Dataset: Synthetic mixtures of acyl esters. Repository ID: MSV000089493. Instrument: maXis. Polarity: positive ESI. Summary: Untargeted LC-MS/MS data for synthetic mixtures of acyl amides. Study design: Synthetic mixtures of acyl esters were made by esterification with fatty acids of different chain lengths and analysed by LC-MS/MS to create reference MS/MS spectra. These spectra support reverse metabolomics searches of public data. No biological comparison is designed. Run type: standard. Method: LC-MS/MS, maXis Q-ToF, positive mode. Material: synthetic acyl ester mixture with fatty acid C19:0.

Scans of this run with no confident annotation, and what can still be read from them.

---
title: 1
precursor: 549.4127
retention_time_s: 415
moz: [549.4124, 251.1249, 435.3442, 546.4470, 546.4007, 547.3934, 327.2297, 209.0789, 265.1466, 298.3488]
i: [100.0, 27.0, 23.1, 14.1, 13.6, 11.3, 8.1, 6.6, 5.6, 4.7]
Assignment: Composition C31H58NaO6+; not identified further. A better scan would help confirm this.

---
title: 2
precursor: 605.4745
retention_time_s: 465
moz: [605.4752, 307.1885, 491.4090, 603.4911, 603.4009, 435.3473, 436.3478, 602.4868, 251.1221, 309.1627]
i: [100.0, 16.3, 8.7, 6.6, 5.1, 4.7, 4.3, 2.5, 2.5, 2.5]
ion: ["C35H66NaO6+ precursor", null, "C31H55O4+", null, null, "C27H47O4+", null, null, null, null]
Assignment: Ion formula probably C35H66NaO6+. A better scan would help confirm this. Estimated probability 0.78.

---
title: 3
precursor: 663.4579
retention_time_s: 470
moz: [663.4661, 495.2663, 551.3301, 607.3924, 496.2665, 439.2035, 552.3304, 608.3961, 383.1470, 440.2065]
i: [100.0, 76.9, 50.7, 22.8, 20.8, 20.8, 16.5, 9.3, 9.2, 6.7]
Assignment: Tentative formulas, best first: C49H59O+ (score 0.11, explains 59%). Mass differences fit C4H8 to 607.3924.

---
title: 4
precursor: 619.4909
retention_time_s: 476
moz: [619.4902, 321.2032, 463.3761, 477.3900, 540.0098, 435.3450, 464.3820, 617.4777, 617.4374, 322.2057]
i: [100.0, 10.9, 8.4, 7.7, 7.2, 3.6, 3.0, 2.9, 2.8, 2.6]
ion: ["C36H68NaO6+ precursor", "C17H30NaO4+", null, "C28H54NaO4+", null, null, null, null, null, null]
Assignment: Ion formula probably C36H68NaO6+. A better scan would help confirm this. Estimated probability 0.73.

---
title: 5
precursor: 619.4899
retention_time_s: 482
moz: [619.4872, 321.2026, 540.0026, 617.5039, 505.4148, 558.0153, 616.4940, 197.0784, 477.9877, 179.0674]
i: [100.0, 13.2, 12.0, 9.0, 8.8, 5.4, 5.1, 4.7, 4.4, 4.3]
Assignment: Ion formula probably C36H68NaO6+. A better scan would help confirm this.

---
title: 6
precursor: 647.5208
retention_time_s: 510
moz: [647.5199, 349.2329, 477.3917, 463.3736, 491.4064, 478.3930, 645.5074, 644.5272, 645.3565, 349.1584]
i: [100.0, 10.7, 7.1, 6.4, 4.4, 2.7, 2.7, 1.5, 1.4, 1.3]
ion: ["C38H72NaO6+ precursor", "C19H34NaO4+", null, "C27H52NaO4+", null, null, null, null, null, null]
Assignment: Ion formula probably C38H72NaO6+.

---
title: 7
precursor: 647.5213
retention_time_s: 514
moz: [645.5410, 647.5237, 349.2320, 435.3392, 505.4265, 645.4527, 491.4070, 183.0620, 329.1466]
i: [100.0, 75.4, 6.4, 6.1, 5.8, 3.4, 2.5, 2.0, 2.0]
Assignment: Ion formula probably C38H72NaO6+. A better scan would help confirm this.

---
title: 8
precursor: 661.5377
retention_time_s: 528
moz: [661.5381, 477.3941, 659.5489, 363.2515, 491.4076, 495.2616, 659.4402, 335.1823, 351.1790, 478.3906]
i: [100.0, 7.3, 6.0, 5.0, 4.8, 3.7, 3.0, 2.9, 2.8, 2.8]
ion: ["C39H74NaO6+ precursor", "C30H53O4+", null, null, null, null, null, "C17H28NaO5+", null, null]
Assignment: Ion formula probably C39H74NaO6+.

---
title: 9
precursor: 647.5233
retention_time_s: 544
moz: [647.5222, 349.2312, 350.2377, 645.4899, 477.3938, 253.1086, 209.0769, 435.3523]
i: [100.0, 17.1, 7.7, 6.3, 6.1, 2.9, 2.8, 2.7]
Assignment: Ion formula probably C38H72NaO6+. A better scan would help confirm this.

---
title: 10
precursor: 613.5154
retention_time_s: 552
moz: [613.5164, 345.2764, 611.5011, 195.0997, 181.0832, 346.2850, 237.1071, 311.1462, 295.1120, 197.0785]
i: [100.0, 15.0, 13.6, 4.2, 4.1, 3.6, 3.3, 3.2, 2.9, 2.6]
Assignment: Ion formula probably C38H70NaO4+. This ion alone may not settle the call.

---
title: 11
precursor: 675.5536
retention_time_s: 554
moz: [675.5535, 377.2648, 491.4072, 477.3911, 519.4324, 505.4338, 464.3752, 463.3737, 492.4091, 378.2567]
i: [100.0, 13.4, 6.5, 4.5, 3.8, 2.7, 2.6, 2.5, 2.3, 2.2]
ion: ["C40H76NaO6+ precursor", "C21H38NaO4+", null, null, null, null, null, "C27H52NaO4+", null, null]
Assignment: Likely formula C40H76O6 ([M+Na]+, ion C40H76NaO6+). Estimated probability 0.75.

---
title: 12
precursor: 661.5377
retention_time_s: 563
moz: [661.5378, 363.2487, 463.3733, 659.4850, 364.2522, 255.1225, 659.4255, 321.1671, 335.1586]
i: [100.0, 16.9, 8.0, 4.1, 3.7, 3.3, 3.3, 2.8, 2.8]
ion: ["C39H74NaO6+ precursor", "C20H36NaO4+", "C27H52NaO4+", null, null, "C13H19O5+", null, "C16H26NaO5+", null]
Assignment: Ion formula probably C39H74NaO6+.

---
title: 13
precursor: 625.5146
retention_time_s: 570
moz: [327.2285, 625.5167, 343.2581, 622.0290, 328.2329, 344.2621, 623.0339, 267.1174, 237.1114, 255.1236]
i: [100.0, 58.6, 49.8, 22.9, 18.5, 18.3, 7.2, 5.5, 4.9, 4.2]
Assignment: Ion formula probably C39H70NaO4+. This ion alone may not settle the call.

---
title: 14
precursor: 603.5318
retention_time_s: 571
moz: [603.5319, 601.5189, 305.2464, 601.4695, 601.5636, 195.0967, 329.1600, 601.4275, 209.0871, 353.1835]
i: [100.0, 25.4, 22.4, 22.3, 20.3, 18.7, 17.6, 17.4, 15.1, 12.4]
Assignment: Ion formula probably C39H71O4+. A better scan would help confirm this.

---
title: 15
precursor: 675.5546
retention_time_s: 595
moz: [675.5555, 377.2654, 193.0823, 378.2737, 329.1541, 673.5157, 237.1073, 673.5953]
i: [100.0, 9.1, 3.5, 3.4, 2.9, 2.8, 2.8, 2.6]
ion: ["C40H76NaO6+ precursor", "C21H38NaO4+", "C9H14NaO3+", null, null, null, null, null]
Assignment: Ion formula probably C40H76NaO6+. A better scan would help confirm this. Estimated probability 0.84.

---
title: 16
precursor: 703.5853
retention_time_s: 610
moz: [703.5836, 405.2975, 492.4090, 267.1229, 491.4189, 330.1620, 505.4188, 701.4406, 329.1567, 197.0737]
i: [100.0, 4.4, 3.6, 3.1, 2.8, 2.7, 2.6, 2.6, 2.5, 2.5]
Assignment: Ion formula probably C42H80NaO6+. A better scan would help confirm this.

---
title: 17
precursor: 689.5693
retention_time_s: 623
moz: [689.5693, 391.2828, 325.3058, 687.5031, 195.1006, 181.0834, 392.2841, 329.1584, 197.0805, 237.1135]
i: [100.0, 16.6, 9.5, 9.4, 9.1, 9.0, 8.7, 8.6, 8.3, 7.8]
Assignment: Ion formula probably C41H78NaO6+. A better scan would help confirm this.

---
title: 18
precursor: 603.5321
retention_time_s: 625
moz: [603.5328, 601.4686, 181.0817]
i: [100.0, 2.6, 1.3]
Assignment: Composition C37H72NaO4+; not identified further. This ion alone may not settle the call.

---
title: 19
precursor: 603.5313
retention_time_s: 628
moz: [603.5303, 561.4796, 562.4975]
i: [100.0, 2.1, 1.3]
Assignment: Composition C37H72NaO4+; not identified further. This ion alone may not settle the call.

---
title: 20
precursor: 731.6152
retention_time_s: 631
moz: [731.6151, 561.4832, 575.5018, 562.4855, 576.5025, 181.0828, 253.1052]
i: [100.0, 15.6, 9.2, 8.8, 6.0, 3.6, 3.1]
ion: ["C44H84NaO6+ precursor", "C34H66NaO4+", null, null, null, "C8H14NaO3+", "C11H18NaO5+"]
Assignment: Ion formula probably C44H84NaO6+.

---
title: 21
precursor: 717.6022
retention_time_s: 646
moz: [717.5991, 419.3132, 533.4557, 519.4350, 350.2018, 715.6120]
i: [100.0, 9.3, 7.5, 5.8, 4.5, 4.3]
ion: ["C43H82NaO6+ precursor", "C24H44NaO4+", "C34H61O4+", "C31H60NaO4+", null, null]
Assignment: Likely formula C43H82O6 ([M+Na]+, ion C43H82NaO6+). Likely class: Glycerolipids. A better scan would help confirm this. Estimated probability 0.74.

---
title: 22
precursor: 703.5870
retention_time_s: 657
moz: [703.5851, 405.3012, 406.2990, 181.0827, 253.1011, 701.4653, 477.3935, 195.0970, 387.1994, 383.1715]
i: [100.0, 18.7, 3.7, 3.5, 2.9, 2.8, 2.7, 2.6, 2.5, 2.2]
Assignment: Ion formula probably C42H80NaO6+. A better scan would help confirm this.

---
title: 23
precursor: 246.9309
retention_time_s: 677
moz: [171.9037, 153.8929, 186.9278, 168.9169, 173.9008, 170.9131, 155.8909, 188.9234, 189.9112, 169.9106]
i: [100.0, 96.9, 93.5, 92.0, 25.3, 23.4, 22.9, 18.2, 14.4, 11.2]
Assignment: Likely inorganic or metal-containing ion. Estimated probability 0.80.

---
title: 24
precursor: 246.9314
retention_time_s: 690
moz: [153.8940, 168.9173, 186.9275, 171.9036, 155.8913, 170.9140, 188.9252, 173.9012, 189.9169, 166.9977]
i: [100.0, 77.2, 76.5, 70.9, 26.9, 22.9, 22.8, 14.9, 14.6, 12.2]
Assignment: Likely inorganic or metal-containing ion. Estimated probability 0.80.

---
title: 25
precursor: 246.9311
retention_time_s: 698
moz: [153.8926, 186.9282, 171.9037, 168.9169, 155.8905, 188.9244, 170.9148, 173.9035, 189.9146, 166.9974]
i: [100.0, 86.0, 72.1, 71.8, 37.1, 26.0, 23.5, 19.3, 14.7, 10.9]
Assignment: Likely inorganic or metal-containing ion. Estimated probability 0.80.

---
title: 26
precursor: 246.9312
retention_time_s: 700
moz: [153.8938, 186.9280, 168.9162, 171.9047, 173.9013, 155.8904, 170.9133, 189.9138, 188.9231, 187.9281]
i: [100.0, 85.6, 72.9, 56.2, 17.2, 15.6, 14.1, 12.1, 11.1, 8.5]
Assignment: Likely inorganic or metal-containing ion. Estimated probability 0.80.
